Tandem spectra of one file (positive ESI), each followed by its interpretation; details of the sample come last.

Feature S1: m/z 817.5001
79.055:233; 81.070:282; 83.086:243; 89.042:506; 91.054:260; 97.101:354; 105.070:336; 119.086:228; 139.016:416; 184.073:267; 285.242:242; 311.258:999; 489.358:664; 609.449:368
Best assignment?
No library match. Formula: undetermined. By mass alone: 119.086 C9H11+, 105.070 C8H9+, 97.101 C7H13+, 91.054 C7H7+, 83.086 C6H11+, 81.070 C6H9+, 79.055 C6H7+. Commonly read as 91.054 (benzyl or tropylium), though other structures fit. Elutes at 330 s.

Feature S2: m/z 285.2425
81.070:157 "C6H9+"; 83.086:28 "C6H11+"; 85.101:179 "C6H13+"; 89.060:37; 95.086:241 "C7H11+"; 97.102:39 "C7H13+"; 103.075:31 "C5H11O2+"; 109.101:140 "C8H13+"; 111.117:27 "C8H15+"; 123.117:34 "C9H15+"; 137.133:31 "C10H17+"; 211.207:35; 229.217:101 "C14H29O2+ loss of C3H4O"; 285.242:999 "C17H33O3+ (precursor)"
Identity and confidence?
A weak lead: MG 14:0, C17H34O4, [M+H-H2O]+. Estimated probability 0.69. Elutes at 331 s.

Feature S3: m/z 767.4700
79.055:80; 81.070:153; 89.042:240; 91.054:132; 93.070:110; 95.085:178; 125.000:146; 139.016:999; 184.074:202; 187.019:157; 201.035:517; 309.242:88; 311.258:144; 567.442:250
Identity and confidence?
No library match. Formula: undetermined. By mass alone: 95.085 C7H11+, 93.070 C7H9+, 91.054 C7H7+, 81.070 C6H9+, 79.055 C6H7+. Elutes at 331 s.

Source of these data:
Mass spectrometer: Q-Exactive
Run type: blank
Title: Pseudonitzschia Metabolomes
